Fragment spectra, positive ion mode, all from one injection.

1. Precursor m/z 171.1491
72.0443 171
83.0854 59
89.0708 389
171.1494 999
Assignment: Likely formula C9H18N2O ([M+H]+, ion C9H19N2O+). Elutes at 461 s.
Possible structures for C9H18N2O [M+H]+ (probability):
  0.28 3-Cyclohexyl-1,1-dimethylurea, CN(C)C(=O)NC1CCCCC1
  0.72 none of these
Peaks:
  72.0443: C3H6NO+ (loss of C6H13N)
  83.0854: C6H11+ (loss of C3H8N2O)
  89.0708: C3H9N2O+ (loss of C6H10)
  171.1494: precursor

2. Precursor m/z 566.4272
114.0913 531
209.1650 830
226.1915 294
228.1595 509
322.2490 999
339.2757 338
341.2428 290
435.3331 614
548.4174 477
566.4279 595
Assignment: Ion formula probably C30H56N5O5+. Elutes at 461 s.
Possible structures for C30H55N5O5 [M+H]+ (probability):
  0.11 O=C1CCCCCNC(=O)CCCCCNC(=O)CCCCCNC(=O)CCCCCNC(=O)CCCCCN1
  0.07 N#CCCCCCNC(=O)CCCCCNC(=O)CCCCCNC(=O)CCCCCNC(=O)CCCCCO (in silico)
  0.82 none of these
Peaks:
  114.0913: C6H12NO+
  209.1650: C12H21N2O+
  226.1915: C12H24N3O+
  228.1595: C12H22NO3+
  322.2490: C18H32N3O2+
  339.2757: C18H35N4O2+
  341.2428: C18H33N2O4+
  435.3331: C24H43N4O3+ (loss of C6H13NO2)
  548.4174: C30H54N5O4+ (loss of H2O)
  566.4279: precursor

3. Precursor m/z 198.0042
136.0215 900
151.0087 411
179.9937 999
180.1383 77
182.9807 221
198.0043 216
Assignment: Likely formula C8H7NOS2 ([M+H]+, ion C8H8NOS2+). Class: Benzothiazoles. Elutes at 464 s.
Possible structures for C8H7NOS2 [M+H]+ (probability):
  0.21 2-methylsulfinyl-1,3-benzothiazole, CS(=O)c1nc2ccccc2s1 (in silico)
  0.79 none of these
Peaks:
  136.0215: C7H6NS+ (loss of CH2OS)
  151.0087: C7H5NOS+•
  179.9937: C8H6NS2+ (loss of H2O)
  182.9807: C7H5NOS2+•
  198.0043: precursor

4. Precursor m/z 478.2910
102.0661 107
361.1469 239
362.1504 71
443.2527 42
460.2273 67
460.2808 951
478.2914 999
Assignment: Likely formula C25H39N3O6 ([M+H]+, ion C25H40N3O6+). Elutes at 466 s.
Peaks:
  102.0661: C3H8N3O+
  443.2527: C25H35N2O5+ (loss of H2O + NH3)
  460.2808: C25H38N3O5+ (loss of H2O)
  478.2914: precursor

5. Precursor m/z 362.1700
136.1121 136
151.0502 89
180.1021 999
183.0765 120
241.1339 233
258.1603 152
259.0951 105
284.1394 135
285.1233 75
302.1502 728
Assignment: Ion formula probably C18H24N3O5+. Elutes at 475 s.
Peaks:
  136.1121: C9H14N+
  151.0502: C7H7N2O2+
  180.1021: C10H14NO2+ (loss of C8H10N2O3)
  183.0765: C8H11N2O3+ (loss of C10H13NO2)
  241.1339: C15H17N2O+ (loss of C3H7NO4)
  258.1603: C15H20N3O+ (loss of C3H4O4)
  259.0951: C13H13N3O3+•
  284.1394: C16H18N3O2+ (loss of C2H6O3)
  285.1233: C16H17N2O3+ (loss of C2H7NO2)
  302.1502: C16H20N3O3+ (loss of C2H4O2)

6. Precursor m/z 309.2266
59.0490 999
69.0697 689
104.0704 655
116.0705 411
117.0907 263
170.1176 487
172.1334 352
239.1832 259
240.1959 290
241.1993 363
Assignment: Ion formula probably C15H33O6+. Elutes at 493 s.

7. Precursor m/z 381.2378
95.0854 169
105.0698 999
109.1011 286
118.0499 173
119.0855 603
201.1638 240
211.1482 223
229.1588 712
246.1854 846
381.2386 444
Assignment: Ranked ion formulas (unconfirmed): C20H33N2O5+ (score 0.89, explains 91%). If right, neutral C20H32N2O5, [M+H]+. Assuming C20H33N2O5+: fragments: 246.1854 C16H24NO+, 229.1588 C16H21O+, 201.1638 C15H21+, 119.0855 C9H11+, 118.0499 C4H8NO3+, 109.1011 C8H13+, 105.0698 C8H9+, 95.0854 C7H11+. Elutes at 495 s.

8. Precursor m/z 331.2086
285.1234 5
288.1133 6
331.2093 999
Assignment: The ion is C15H32NaO6+. This ion alone may not settle the call. Elutes at 497 s.

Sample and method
Source given for the study: environmental samples
Mass spectrometer: Q Exactive
Preparation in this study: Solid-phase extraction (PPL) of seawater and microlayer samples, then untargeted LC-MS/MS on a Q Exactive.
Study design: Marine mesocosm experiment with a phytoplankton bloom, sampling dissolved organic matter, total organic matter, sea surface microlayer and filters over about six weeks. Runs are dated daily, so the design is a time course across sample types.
This injection: material: total organic matter; extract: solid-phase extraction (PPL); setting: seaspray mesocosm
Study: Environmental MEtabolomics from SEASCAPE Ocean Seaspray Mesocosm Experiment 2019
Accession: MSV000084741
